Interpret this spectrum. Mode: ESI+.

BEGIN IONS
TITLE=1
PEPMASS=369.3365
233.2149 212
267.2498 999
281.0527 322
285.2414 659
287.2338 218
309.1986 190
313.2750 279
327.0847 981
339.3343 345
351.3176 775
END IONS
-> Best ion formula, uncertain: C23H45O3+. Much of the strong signal is not assigned to this ion. Elutes at 1830 s.

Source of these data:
Organism: Homo sapiens
Mass spectrometer: LTQ Orbitrap Velos
Extract: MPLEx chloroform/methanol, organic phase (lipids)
Material: cultured lung cells, lipid extract
Treatment: mock infection
Time: 12 h
Strain: Calu-3
Method: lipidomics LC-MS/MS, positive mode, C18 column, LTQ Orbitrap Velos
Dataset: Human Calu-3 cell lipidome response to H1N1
